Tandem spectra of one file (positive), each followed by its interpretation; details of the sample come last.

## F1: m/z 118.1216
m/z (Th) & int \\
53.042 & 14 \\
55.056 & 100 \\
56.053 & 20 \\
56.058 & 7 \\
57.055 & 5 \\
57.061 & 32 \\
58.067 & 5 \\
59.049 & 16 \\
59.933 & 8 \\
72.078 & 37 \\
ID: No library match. No confident formula. Precursor loses C3H9N to 59.049. Fragments with one fitting formula: 59.049 C3H7O+. Eluted at 2061 s.

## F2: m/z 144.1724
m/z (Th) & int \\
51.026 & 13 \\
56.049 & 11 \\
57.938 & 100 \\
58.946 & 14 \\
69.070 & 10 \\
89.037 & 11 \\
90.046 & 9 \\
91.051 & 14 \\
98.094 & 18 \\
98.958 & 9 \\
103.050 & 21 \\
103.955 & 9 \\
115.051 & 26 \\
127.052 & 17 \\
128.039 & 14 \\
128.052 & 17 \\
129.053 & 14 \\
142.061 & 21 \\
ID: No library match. No confident formula. Eluted at 2063 s.

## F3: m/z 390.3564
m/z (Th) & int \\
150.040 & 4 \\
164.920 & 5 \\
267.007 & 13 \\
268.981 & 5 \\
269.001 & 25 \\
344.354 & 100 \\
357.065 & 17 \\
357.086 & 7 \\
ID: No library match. Ranked ion formulas (unconfirmed): C22H48NO4+, score 0.34. Precursor loses CH2O2 to 344.354. Eluted at 2077 s.

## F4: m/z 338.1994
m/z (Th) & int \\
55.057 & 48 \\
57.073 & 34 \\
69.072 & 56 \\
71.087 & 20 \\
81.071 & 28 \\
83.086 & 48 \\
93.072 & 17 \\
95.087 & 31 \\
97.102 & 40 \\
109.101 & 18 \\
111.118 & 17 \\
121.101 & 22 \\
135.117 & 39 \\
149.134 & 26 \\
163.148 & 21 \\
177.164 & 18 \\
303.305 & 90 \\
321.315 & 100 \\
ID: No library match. No confident formula. Fragments with one fitting formula: 135.117 C10H15+, 121.101 C9H13+, 111.118 C8H15+, 109.101 C8H13+, 97.102 C7H13+, 95.087 C7H11+, 83.086 C6H11+, 81.071 C6H9+. Eluted at 2078 s.

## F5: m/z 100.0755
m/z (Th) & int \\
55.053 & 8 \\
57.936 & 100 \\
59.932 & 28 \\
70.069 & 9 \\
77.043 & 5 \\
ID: Composition C5H10NO+; not identified further. Much of the strong signal is not assigned to this ion. Eluted at 2083 s.

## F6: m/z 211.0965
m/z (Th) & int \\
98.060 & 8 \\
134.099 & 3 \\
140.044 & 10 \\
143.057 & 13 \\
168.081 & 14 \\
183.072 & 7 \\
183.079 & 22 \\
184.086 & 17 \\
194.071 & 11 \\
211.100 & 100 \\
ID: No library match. No confident formula. Precursor loses NH3 to 194.071, HCN to 184.086. Eluted at 2092 s.

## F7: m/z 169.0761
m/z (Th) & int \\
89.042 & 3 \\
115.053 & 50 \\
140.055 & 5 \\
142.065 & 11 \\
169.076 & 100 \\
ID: Tentative composition C11H9N2+. The call may need more than this one scan. Eluted at 2093 s.

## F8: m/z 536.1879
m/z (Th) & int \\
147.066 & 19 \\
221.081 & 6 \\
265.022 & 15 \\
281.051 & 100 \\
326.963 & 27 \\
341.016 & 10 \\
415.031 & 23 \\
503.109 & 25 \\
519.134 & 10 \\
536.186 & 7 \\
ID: Reads as siloxane background ion. Eluted at 2095 s.

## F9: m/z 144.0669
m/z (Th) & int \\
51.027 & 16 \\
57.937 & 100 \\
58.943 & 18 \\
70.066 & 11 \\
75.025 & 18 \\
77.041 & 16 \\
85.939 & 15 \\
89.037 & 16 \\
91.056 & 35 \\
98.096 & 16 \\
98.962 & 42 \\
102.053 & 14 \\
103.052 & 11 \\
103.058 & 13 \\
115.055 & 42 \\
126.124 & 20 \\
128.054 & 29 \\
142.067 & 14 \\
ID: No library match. No confident formula. Precursor loses C2H2O3 to 70.066. Fragments with one fitting formula: 70.066 C4H8N+. Eluted at 2097 s.

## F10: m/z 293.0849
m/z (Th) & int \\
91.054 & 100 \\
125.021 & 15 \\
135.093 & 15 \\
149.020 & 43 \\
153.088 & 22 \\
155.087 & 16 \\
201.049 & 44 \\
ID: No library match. Ranked ion formulas (unconfirmed): C10H14N4NaO5+, score 0.10. Fragments with one fitting formula: 91.054 C7H7+. Eluted at 2099 s.

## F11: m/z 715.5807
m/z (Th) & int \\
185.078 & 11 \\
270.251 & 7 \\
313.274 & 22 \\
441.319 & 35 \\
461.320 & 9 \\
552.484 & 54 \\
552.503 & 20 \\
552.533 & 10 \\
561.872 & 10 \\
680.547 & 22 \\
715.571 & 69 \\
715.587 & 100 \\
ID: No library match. Ranked ion formulas (unconfirmed): C40H79N2O8+, score 0.21. Precursor loses H2O + NH3 to 680.547. Eluted at 2102 s.

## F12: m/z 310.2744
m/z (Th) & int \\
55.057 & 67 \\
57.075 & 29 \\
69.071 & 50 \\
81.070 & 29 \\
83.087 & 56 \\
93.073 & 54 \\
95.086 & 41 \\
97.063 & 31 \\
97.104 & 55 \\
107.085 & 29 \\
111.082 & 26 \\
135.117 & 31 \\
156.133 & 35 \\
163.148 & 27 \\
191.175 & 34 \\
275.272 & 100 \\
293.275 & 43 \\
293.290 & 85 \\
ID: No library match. No confident formula. Fragments with one fitting formula: 163.148 C12H19+, 135.117 C10H15+, 107.085 C8H11+, 95.086 C7H11+, 81.070 C6H9+, 69.071 C5H9+. Eluted at 2103 s.

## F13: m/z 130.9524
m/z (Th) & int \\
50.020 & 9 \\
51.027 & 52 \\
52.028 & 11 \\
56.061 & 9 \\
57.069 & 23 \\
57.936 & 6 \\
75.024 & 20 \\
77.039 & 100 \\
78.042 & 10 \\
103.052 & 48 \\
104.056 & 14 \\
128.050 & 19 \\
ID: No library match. No confident formula. Eluted at 2105 s.

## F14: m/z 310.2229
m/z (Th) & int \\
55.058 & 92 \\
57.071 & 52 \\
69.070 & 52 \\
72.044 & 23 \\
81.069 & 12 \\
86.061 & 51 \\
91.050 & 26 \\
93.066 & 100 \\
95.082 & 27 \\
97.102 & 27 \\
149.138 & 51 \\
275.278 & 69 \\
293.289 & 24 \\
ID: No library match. No confident formula. Fragments with one fitting formula: 97.102 C7H13+, 86.061 C4H8NO+, 81.069 C6H9+, 72.044 C3H6NO+, 69.070 C5H9+, 57.071 C4H9+. Eluted at 2105 s.

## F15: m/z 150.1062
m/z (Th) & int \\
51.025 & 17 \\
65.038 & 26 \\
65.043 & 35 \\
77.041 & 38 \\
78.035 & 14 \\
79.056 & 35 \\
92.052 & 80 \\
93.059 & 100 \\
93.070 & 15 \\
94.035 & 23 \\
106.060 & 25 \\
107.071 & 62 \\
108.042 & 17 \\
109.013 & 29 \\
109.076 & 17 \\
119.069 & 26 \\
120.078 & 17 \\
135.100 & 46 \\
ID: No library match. No confident formula. Fragments with one fitting formula: 93.070 C7H9+. Eluted at 2107 s.

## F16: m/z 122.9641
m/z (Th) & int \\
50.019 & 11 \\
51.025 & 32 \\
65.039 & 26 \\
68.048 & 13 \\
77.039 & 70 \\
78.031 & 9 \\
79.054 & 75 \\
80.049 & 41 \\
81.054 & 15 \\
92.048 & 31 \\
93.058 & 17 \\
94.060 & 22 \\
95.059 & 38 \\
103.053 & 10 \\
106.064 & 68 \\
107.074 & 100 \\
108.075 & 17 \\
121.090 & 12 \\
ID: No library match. No confident formula. Eluted at 2118 s.

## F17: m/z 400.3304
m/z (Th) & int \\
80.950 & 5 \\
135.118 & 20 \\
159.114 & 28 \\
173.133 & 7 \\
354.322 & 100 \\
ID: Tentative composition C27H43O2+. What was isolated is the M+1 isotope of that ion. Eluted at 2121 s.

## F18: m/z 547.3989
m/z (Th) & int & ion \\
193.015 & 44 & C9H5O5+ \\
305.140 & 100 & C17H21O5+ \\
ID: Likely formula C33H54O6 ([M+H]+, ion C33H55O6+). Class: Benzene and substituted derivatives. Eluted at 2123 s.
Ranked candidates for C33H54O6 [M+H]+: Tris(2-ethylhexyl)trimellitate, CCCCC(CC)COC(=O)c1ccc(C(=O)OCC(CC)CCCC)c(C(=O)OCC(CC)CCCC)c1: 30%; trioctyl benzene-1,2,4-tricarboxylate, CCCCCCCCOC(=O)c1ccc(C(=O)OCCCCCCCC)c(C(=O)OCCCCCCCC)c1: 15%; tris(6-methylheptyl) benzene-1,2,4-tricarboxylate, CC(C)CCCCCOC(=O)c1ccc(C(=O)OCCCCCC(C)C)c(C(=O)OCCCCCC(C)C)c1: 14%; none of these: 41%

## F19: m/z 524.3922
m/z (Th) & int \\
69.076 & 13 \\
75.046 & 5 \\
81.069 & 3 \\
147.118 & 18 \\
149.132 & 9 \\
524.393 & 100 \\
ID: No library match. No confident formula. Fragments with one fitting formula: 149.132 C11H17+, 147.118 C11H15+, 81.069 C6H9+. Eluted at 2124 s.

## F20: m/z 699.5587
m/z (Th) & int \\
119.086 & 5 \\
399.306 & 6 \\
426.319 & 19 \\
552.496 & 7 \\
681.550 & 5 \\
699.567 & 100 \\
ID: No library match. No confident formula. Precursor loses H2O to 681.550. Fragments with one fitting formula: 119.086 C9H11+. Eluted at 2127 s.

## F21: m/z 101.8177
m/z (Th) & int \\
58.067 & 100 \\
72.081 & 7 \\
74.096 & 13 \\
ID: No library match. No confident formula. Eluted at 2127 s.

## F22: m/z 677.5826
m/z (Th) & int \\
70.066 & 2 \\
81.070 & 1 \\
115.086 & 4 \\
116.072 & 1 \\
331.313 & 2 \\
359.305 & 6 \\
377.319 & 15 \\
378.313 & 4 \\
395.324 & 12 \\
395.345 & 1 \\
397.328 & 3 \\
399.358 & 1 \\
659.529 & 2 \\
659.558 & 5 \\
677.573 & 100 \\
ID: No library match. No confident formula. Fragments with one fitting formula: 116.072 C5H10NO2+, 115.086 C5H11N2O+, 81.070 C6H9+, 70.066 C4H8N+. Eluted at 2130 s.

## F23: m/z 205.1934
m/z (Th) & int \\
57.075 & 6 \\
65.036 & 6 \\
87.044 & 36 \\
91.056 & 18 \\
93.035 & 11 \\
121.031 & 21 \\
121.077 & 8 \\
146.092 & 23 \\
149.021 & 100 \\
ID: Tentative composition C15H25+. The call may need more than this one scan. Much of the strong signal is not assigned to this ion. Eluted at 2140 s.

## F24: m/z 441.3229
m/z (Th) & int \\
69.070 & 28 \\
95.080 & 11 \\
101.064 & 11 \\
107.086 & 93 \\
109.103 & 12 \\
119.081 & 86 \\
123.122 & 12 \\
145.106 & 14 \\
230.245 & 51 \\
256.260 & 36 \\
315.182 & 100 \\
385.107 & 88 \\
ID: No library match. No confident formula. Fragments with one fitting formula: 119.081 C4H11N2O2+, 107.086 C8H11+, 69.070 C5H9+. Eluted at 2144 s.

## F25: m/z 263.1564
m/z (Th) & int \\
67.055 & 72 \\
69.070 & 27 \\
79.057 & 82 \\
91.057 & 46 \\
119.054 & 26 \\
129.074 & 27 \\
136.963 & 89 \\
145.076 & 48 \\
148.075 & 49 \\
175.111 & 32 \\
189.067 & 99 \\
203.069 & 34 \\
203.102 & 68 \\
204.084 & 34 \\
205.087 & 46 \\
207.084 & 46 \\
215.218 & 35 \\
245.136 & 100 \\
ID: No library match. No confident formula. Precursor loses C3H9N to 204.084. Fragments with one fitting formula: 145.076 C9H9N2+, 69.070 C5H9+, 67.055 C5H7+. Eluted at 2159 s.

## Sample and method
Source given for the study: vinegar
Mass spectrometer: Agilent 5977B,  TripleTOF5600
This injection: material: commercial vinegar
Dataset: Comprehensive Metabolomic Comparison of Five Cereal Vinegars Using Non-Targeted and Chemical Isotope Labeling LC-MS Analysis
